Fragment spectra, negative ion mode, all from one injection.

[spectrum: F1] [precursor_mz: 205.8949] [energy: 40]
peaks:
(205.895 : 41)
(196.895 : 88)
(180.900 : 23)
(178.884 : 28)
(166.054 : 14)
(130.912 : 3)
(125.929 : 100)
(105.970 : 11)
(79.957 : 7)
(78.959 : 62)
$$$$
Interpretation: Reads as inorganic or metal-containing ion. (p = 0.80). tR 320 s.

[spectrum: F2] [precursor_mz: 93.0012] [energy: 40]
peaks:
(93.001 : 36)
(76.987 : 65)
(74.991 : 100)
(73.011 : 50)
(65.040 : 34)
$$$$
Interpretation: Tentative composition C2H5O2S-. This ion alone may not settle the call. The spectrum may be mixed. tR 318 s.

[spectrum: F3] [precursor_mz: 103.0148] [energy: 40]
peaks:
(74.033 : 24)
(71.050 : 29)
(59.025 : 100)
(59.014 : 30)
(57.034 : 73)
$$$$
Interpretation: C2H3N2O3-; most likely C2H4N2O3 as [M-H]-. No structure assigned. The spectrum may be mixed. tR 320 s.

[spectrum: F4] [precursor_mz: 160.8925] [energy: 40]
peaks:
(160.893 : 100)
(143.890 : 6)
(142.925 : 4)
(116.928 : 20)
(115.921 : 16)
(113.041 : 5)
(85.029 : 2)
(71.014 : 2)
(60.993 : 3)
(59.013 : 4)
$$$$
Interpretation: Unassigned. The spectrum may be mixed. tR 319 s.

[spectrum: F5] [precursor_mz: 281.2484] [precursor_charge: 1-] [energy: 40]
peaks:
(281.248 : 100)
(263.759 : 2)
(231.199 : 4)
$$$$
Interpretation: The ion is C18H33O2-. A better scan would help confirm this. tR 314 s.

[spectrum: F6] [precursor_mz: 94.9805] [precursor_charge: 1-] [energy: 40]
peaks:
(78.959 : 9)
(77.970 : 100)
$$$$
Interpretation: Reads as inorganic or metal-containing ion. A better scan would help confirm this. (p = 0.78). tR 319 s.

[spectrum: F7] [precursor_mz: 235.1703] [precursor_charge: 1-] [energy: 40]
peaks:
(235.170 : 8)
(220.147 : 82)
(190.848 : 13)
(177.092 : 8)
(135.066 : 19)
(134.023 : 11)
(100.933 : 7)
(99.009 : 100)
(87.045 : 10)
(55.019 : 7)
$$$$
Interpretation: C15H23O2-; most likely C15H24O2 as [M-H]-. No structure assigned. Some main peaks are unassigned, so the spectrum may be mixed. The spectrum may be mixed. tR 315 s.

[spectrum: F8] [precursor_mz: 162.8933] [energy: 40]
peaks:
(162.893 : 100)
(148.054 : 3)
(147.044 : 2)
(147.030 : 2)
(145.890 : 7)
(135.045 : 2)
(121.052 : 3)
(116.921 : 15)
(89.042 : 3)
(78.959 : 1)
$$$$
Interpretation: Unassigned. The spectrum may be mixed. tR 316 s.

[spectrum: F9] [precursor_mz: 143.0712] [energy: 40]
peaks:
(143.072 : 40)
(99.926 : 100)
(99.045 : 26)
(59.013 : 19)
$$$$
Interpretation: The ion is C7H11O3-. The spectrum may be mixed. tR 315 s.

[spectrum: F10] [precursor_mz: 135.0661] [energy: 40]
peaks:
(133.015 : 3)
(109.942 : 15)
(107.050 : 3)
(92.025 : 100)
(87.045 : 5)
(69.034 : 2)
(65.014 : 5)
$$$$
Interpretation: The ion is C5H11O4-. The spectrum may be mixed. tR 314 s.

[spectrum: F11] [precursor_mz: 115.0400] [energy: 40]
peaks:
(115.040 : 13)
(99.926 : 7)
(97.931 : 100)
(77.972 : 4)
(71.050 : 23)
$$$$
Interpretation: C5H7O3-; most likely C5H8O3 as [M-H]-. No structure assigned. The spectrum may be mixed. tR 317 s.

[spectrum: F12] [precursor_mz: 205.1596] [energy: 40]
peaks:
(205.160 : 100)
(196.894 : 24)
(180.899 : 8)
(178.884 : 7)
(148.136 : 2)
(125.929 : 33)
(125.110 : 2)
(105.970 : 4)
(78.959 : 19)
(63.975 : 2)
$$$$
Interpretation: Tentative composition C14H21O-. The call may need more than this one scan. tR 319 s.

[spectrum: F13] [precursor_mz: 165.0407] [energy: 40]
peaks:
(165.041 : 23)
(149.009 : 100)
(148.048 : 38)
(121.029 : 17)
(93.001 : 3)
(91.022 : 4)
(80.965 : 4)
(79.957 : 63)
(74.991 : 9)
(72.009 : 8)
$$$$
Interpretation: Tentative composition C5H9O6-. The call may need more than this one scan. The spectrum may be mixed. tR 318 s.

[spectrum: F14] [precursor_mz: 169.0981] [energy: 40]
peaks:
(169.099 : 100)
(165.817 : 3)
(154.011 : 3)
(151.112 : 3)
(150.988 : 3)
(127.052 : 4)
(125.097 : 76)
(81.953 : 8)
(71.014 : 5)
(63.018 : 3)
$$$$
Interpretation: The ion is C8H13N2O2-. tR 317 s.

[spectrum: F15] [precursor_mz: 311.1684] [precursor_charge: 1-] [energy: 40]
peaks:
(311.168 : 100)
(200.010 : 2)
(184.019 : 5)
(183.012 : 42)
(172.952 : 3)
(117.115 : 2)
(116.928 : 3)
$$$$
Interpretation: Tentative composition C17H27O3S-. (p = 0.70). tR 317 s.
Candidates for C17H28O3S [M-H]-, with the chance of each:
0.20 4-undecan-3-ylbenzenesulfonic acid, CCCCCCCCC(CC)c1ccc(S(=O)(=O)O)cc1
0.11 C11-LAS, CCCCCCC(CCCC)c1ccc(S(=O)(=O)O)cc1
0.08 4-undecylbenzenesulfonic acid, CCCCCCCCCCCc1ccc(S(=O)(=O)O)cc1
0.03 4-undecan-2-ylbenzenesulfonic acid, CCCCCCCCCC(C)c1ccc(S(=O)(=O)O)cc1
0.58 other
Fragment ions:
311.168 C17H27O3S- precursor
184.019 C8H8O3S-•
183.012 C8H7O3S-

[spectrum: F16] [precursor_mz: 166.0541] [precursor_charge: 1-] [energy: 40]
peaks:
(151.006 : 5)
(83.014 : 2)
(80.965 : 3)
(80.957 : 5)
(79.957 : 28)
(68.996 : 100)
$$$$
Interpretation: Tentative composition C5H12NO3S-. A better scan would help confirm this. Some main peaks are unassigned, so the spectrum may be mixed. tR 315 s.

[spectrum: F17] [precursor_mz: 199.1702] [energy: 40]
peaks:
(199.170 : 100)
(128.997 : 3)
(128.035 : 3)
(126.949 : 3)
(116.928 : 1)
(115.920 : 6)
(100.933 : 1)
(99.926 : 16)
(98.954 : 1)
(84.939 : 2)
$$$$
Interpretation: The ion is C12H23O2-. tR 317 s.

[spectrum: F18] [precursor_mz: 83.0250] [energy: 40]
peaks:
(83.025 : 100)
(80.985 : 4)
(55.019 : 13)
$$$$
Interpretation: The ion is C3H3N2O-. A better scan would help confirm this. tR 318 s.

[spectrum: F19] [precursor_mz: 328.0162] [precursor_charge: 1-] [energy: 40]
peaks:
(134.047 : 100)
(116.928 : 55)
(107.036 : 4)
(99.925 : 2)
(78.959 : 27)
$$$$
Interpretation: Reads as inorganic or metal-containing ion. A better scan would help confirm this. (p = 0.78) The spectrum may be mixed. tR 319 s.

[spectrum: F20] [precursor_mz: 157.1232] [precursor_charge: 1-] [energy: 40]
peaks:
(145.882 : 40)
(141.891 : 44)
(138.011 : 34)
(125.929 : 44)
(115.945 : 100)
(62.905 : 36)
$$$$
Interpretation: Tentative composition C9H17O2-. Some main peaks are unassigned, so the spectrum may be mixed. tR 320 s.

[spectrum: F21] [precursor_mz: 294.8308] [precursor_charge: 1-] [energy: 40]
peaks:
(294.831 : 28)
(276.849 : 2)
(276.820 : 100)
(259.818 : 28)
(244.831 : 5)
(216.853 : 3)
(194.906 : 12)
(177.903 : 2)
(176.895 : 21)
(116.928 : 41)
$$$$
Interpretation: Reads as inorganic or metal-containing ion. (p = 0.80). tR 318 s.

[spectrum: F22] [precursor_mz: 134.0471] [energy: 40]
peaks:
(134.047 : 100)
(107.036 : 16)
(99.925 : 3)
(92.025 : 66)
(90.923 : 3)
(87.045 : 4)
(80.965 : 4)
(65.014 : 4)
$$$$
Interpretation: The ion is C5H4N5-. A better scan would help confirm this. (p = 0.90). tR 317 s.
Fragment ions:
134.047 C5H4N5- precursor
107.036 C4H3N4- (HCN lost)
92.025 C4H2N3- (CH2N2 lost)
65.014 C3HN2- (C2H3N3 lost)

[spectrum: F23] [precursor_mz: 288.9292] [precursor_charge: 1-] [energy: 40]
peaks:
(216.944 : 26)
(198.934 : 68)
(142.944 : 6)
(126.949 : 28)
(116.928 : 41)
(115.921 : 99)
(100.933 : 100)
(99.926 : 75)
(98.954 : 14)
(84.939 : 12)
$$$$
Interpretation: Reads as inorganic or metal-containing ion. (p = 0.80). tR 318 s.

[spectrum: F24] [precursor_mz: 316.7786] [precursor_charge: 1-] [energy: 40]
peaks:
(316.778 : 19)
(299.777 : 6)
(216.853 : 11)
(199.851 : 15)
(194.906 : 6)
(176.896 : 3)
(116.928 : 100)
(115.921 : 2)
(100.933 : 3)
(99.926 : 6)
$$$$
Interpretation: Reads as inorganic or metal-containing ion. (p = 0.80). tR 317 s.

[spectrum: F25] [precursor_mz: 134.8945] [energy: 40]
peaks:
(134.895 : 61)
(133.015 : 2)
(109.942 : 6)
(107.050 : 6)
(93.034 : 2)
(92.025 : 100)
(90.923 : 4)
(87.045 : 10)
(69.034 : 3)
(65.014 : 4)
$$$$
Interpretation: Unassigned. The spectrum may be mixed. tR 319 s.

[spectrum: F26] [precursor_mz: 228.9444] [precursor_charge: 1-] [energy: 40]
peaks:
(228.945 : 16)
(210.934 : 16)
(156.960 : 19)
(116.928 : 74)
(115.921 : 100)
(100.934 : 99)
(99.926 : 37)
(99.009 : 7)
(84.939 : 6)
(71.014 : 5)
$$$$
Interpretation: Reads as inorganic or metal-containing ion. (p = 0.80). tR 316 s.

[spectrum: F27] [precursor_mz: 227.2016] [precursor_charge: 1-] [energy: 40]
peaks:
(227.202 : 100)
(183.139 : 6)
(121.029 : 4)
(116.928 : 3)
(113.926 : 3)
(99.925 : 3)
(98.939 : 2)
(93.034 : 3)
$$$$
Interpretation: C14H27O2-; most likely C14H28O2 as [M-H]-. No structure assigned. tR 314 s.

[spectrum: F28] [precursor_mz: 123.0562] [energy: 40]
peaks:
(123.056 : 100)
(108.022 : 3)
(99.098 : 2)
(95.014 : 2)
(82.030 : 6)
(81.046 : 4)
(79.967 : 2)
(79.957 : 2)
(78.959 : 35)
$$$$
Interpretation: C6H7N2O-; most likely C6H8N2O as [M-H]-. No structure assigned. tR 320 s.

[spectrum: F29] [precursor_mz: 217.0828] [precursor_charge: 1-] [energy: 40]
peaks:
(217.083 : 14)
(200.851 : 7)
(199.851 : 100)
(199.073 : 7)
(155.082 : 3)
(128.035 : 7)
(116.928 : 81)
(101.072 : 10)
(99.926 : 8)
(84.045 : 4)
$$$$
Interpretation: C8H13N2O5-; most likely C8H14N2O5 as [M-H]-. No structure assigned. Some main peaks are unassigned, so the spectrum may be mixed. The spectrum may be mixed. tR 318 s.

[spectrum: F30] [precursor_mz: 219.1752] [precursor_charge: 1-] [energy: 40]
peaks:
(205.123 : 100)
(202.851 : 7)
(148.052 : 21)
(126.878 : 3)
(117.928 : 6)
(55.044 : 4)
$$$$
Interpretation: Tentative composition C15H23O-. Some main peaks are unassigned, so the spectrum may be mixed. tR 318 s.

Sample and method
Mass spectrometer: Thermo Q Exactive HF-X Orbitrap
Run type: pooled QC
Method: data-dependent MS/MS, negative mode
Run details: chromatography: HILIC; SeQuant ZIC- pHILIC (150 x 2.1mm,5um); material: Brain
Project: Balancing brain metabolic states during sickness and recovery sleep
